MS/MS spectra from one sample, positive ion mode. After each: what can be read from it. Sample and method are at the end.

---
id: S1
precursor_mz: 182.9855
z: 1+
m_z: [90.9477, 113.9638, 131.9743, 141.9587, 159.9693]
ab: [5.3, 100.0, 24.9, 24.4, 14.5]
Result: Likely inorganic or metal-containing ion. Confidence 0.80. Elutes at 1.8 min.

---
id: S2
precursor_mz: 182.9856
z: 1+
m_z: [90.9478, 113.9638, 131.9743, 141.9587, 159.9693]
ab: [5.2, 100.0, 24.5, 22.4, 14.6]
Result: Likely inorganic or metal-containing ion. Confidence 0.80. Elutes at 2.3 min.

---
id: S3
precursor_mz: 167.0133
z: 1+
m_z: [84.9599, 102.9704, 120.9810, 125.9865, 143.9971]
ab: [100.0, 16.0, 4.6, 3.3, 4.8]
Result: Likely inorganic or metal-containing ion. Confidence 0.80. Elutes at 2.8 min.

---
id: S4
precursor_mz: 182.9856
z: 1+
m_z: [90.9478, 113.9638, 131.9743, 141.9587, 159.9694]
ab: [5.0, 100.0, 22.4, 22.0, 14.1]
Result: Likely inorganic or metal-containing ion. Confidence 0.80. Elutes at 3.1 min.

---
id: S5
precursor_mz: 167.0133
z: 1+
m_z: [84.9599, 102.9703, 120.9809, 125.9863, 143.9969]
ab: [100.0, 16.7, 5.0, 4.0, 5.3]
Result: Likely inorganic or metal-containing ion. Confidence 0.80. Elutes at 3.3 min.

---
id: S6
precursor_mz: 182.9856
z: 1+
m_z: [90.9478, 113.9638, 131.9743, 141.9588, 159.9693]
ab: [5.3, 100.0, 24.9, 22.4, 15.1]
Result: Likely inorganic or metal-containing ion. Confidence 0.80. Elutes at 3.5 min.

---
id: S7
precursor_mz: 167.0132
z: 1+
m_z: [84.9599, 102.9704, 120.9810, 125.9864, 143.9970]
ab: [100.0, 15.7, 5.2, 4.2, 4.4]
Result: Likely inorganic or metal-containing ion. Confidence 0.80. Elutes at 3.7 min.

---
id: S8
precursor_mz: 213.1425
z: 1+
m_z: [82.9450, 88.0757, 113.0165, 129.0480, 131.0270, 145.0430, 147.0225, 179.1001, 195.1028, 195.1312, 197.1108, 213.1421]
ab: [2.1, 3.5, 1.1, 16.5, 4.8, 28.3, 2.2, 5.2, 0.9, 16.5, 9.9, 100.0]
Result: Losses from the precursor: H2O to 195.1312. Formula: undetermined. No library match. Elutes at 3.9 min.

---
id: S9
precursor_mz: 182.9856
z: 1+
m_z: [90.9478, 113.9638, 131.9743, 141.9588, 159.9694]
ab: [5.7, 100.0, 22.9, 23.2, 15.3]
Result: Likely inorganic or metal-containing ion. Confidence 0.80. Elutes at 4.3 min.

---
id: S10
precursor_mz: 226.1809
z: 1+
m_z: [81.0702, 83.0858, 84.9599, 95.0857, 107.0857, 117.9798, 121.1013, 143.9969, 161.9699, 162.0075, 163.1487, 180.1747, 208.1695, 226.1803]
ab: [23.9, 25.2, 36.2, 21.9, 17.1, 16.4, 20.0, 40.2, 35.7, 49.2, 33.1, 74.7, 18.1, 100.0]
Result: Ion formula probably C13H24NO2+. Confidence 0.80. Elutes at 4.8 min.
Annotated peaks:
  81.0702: C6H9+
  83.0858: C6H11+
  95.0857: C7H11+
  107.0857: C8H11+
  121.1013: C9H13+
  163.1487: C12H19+ loss of CH5NO2
  180.1747: C12H22N+ loss of CH2O2
  208.1695: C13H22NO+ loss of H2O
  226.1803: C13H24NO2+ (precursor)

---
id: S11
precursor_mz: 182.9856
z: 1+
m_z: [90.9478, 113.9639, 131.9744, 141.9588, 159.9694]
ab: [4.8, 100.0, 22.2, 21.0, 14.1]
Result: Likely inorganic or metal-containing ion. Confidence 0.80. Elutes at 5.0 min.

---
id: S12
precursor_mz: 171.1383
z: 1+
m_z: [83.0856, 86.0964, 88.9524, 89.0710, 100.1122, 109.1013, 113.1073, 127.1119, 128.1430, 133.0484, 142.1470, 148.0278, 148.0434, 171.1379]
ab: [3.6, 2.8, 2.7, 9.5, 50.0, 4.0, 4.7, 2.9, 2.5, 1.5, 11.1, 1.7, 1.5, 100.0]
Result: Likely formula C10H18O2 ([M+H]+, ion C10H19O2+). Elutes at 5.4 min.

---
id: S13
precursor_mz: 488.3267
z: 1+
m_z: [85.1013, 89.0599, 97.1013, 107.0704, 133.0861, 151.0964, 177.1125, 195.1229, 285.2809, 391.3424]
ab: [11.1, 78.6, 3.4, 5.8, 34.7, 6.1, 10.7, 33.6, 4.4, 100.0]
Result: Tentatively CCCCCCCCCCCCCCOCCOCCOCCOCCOS(=O)(=O)O or a related isomer (C22H46O8S, [M+NH4]+). Class: Organic sulfuric acids and derivatives. Confidence 0.52. Elutes at 5.5 min.
Annotated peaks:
  85.1013: C6H13+
  89.0599: C4H9O2+
  107.0704: C4H11O3+
  133.0861: C6H13O3+
  151.0964: C6H15O4+
  177.1125: C8H17O4+
  195.1229: C8H19O5+
  391.3424: C22H47O5+ loss of H3NO3S
Chance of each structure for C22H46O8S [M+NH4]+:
  CCCCCCCCCCCCCCOCCOCCOCCOCCOS(=O)(=O)O 0.47
  other 0.53

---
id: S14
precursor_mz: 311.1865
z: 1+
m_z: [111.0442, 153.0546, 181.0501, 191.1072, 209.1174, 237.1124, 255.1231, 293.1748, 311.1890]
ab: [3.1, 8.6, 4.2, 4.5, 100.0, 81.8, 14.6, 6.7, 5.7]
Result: Likely formula C17H26O5 ([M+H]+, ion C17H27O5+). Confidence 0.83. Elutes at 5.5 min.
Annotated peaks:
  153.0546: C8H9O3+
  181.0501: C9H9O4+
  191.1072: C12H15O2+
  209.1174: C12H17O3+
  237.1124: C13H17O4+ loss of C4H10O
  255.1231: C13H19O5+ loss of C4H8
  293.1748: C17H25O4+ loss of H2O
  311.1890: C17H27O5+ (precursor)

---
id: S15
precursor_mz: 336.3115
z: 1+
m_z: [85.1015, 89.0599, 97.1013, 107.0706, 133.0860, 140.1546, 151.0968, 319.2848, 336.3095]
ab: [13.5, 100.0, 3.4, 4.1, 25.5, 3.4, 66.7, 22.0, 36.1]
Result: Tentatively Triethylene Glycol Monododecyl Ether, CCCCCCCCCCCCOCCOCCOCCO or a related isomer (C18H38O4, [M+NH4]+). Class: Organooxygen compounds. Confidence 0.60. Elutes at 5.6 min.
Annotated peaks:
  85.1015: C6H13+
  107.0706: C4H11O3+
  151.0968: C6H15O4+
  319.2848: C18H39O4+ loss of NH3
  336.3095: C18H42NO4+ (precursor)
Chance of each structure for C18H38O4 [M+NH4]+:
  Triethylene Glycol Monododecyl Ether, CCCCCCCCCCCCOCCOCCOCCO 0.60
  2-[2-[2-(10-methylundecoxy)ethoxy]ethoxy]ethanol, CC(C)CCCCCCCCCOCCOCCOCCO 0.06
  2-[2-[2-(3-methylundecoxy)ethoxy]ethoxy]ethanol, CCCCCCCCC(C)CCOCCOCCOCCO 0.05
  2-[2-[2-(9-methylundecoxy)ethoxy]ethoxy]ethanol, CCC(C)CCCCCCCCOCCOCCOCCO 0.04
  2-[2-[2-(5-methylundecoxy)ethoxy]ethoxy]ethanol, CCCCCCC(C)CCCCOCCOCCOCCO 0.03
  other 0.22

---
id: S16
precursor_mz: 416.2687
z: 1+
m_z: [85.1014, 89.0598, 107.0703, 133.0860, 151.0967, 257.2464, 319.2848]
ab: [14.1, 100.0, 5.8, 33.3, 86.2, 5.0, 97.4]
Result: Likely 2-[2-(2-dodecoxyethoxy)ethoxy]ethyl hydrogen sulfate, CCCCCCCCCCCCOCCOCCOCCOS(=O)(=O)O or a close isomer (C18H38O7S, [M+NH4]+). Class: Organic sulfuric acids and derivatives. Confidence 0.70. Elutes at 5.6 min.
Annotated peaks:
  85.1014: C6H13+
  89.0598: C4H9O2+
  107.0703: C4H11O3+
  133.0860: C6H13O3+
  151.0967: C6H15O4+
  319.2848: C18H39O4+ loss of H3NO3S
Chance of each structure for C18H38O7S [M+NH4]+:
  2-[2-(2-dodecoxyethoxy)ethoxy]ethyl hydrogen sulfate, CCCCCCCCCCCCOCCOCCOCCOS(=O)(=O)O 0.70
  other 0.30

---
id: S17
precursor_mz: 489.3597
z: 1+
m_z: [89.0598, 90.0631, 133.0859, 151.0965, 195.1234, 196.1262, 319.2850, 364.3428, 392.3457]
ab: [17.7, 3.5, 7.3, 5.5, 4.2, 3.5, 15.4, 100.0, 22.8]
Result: Small ions: 151.0965 C6H15O4+, 133.0859 C6H13O3+, 89.0598 C4H9O2+. Formula: undetermined. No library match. Elutes at 5.6 min.

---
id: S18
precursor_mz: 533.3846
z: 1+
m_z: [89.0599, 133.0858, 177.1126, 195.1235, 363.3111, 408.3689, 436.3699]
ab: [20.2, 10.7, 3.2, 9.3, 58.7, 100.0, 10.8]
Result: Small ions: 133.0858 C6H13O3+, 89.0599 C4H9O2+. Formula: undetermined. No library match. Elutes at 5.7 min.

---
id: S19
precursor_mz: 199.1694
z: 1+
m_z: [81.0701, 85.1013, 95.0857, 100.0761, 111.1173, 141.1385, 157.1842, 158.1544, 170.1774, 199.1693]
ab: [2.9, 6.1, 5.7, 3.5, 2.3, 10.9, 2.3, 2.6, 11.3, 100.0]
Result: Ion formula probably C12H23O2+. Elutes at 5.7 min.

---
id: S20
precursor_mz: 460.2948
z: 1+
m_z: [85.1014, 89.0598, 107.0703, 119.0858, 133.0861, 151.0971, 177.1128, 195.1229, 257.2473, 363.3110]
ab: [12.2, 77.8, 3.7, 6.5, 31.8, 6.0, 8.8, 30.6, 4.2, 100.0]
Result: Likely CCCCCCCCCCCCOCCOCCOCCOCCOS(=O)(=O)O or a close isomer (C20H42O8S, [M+NH4]+). Class: Organic sulfuric acids and derivatives. Confidence 0.75. Elutes at 5.7 min.
Annotated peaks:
  85.1014: C6H13+
  89.0598: C4H9O2+
  119.0858: C9H11+
  133.0861: C6H13O3+
  151.0971: C6H15O4+
  177.1128: C8H17O4+
  195.1229: C8H19O5+
  257.2473: C16H33O2+
  363.3110: C20H43O5+ loss of H3NO3S
Chance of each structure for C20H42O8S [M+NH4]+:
  CCCCCCCCCCCCOCCOCCOCCOCCOS(=O)(=O)O 0.75
  other 0.25

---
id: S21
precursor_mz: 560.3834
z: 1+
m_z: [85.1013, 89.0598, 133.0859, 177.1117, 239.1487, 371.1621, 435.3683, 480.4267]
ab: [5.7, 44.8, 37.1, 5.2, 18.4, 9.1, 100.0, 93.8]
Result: Losses from the precursor: SO3 to 480.4267. Small ions: 133.0859 C6H13O3+, 89.0598 C4H9O2+, 85.1013 C6H13+. Formula: undetermined. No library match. Elutes at 5.8 min.

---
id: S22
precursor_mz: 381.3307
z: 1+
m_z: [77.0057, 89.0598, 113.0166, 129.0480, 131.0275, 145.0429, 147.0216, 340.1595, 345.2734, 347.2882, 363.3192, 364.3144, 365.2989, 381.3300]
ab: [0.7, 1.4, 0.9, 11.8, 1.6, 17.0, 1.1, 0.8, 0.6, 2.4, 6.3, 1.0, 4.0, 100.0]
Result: Losses from the precursor: H2O to 363.3192. Small ions: 89.0598 C4H9O2+. Formula: undetermined. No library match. Elutes at 5.8 min.

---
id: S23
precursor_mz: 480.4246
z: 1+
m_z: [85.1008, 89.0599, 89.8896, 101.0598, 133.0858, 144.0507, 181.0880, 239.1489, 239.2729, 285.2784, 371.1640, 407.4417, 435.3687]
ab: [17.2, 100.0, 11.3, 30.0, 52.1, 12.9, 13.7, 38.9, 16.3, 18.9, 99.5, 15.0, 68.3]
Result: Small ions: 133.0858 C6H13O3+, 101.0598 C5H9O2+, 89.0599 C4H9O2+, 85.1008 C6H13+. Formula: undetermined. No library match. Elutes at 5.8 min.

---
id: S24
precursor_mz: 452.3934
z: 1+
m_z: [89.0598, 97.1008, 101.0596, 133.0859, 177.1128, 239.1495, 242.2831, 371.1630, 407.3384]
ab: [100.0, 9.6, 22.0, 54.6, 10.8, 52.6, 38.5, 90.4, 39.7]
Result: Tentatively CCCCCCCCCCCCCCOCCOCCOCCOCCOCCO or a related isomer (C24H50O6, [M+NH4]+). Class: Organooxygen compounds. Confidence 0.68. Elutes at 5.9 min.
Annotated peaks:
  97.1008: C7H13+
  101.0596: C5H9O2+
  239.1495: C10H23O6+
  407.3384: C22H47O6+ loss of C2H7N
Chance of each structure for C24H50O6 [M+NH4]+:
  CCCCCCCCCCCCCCOCCOCCOCCOCCOCCO 0.68
  other 0.32

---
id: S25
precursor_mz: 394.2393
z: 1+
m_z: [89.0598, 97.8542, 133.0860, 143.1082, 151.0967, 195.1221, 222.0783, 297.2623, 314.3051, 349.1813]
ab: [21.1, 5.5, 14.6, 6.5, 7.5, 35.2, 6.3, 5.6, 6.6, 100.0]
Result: Losses from the precursor: C2H7N to 349.1813. Small ions: 151.0967 C6H15O4+, 133.0860 C6H13O3+, 89.0598 C4H9O2+. Formula: undetermined. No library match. Elutes at 5.9 min.

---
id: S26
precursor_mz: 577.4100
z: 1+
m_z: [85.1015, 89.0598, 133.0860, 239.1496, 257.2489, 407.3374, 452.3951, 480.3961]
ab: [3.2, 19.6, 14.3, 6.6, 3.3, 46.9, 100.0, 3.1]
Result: Small ions: 133.0860 C6H13O3+, 89.0598 C4H9O2+. Formula: undetermined. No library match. Elutes at 6.0 min.

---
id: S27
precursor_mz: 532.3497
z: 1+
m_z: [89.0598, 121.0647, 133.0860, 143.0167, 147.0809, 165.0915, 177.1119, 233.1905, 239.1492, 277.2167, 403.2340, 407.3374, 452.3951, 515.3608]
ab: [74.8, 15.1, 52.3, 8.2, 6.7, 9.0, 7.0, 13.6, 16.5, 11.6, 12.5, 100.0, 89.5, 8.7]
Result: Small ions: 165.0915 C10H13O2+, 133.0860 C6H13O3+, 121.0647 C8H9O+, 89.0598 C4H9O2+. Formula: undetermined. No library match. Elutes at 6.0 min.

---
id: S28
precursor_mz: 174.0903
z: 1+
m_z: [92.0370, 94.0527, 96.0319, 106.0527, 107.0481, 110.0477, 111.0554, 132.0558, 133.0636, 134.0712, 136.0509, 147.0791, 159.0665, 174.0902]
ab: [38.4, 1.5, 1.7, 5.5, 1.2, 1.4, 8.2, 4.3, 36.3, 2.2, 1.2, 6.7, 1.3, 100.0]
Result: Losses from the precursor: HCN to 147.0791. Small ions: 134.0712 C7H8N3+, 132.0558 C7H6N3+. Formula: undetermined. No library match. Elutes at 6.1 min.

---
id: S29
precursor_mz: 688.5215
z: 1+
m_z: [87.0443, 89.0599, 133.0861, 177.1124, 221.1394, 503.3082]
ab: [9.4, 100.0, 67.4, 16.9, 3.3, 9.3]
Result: Likely formula C34H70O12 ([M+NH4]+, ion C34H74NO12+). Class: Organooxygen compounds. Confidence 0.89. Elutes at 6.3 min.
Annotated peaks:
  87.0443: C4H7O2+
  89.0599: C4H9O2+
  133.0861: C6H13O3+
  177.1124: C8H17O4+
  503.3082: C22H47O12+
Chance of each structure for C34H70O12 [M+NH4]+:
  CCCCCCCCCCCCOCCOCCOCCOCCOCCOCCOCCOCCOCCOCCOCCO 0.36
  CCCCCCCCCCC(C)OCCOCCOCCOCCOCCOCCOCCOCCOCCOCCOCCO (in silico) 0.04
  other 0.60

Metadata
Instrument: Q Exactive
Study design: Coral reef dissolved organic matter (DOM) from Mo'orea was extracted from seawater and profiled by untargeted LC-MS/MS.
Method: Q Exactive LC-MS/MS, PPL extract
Run type: blank
Title: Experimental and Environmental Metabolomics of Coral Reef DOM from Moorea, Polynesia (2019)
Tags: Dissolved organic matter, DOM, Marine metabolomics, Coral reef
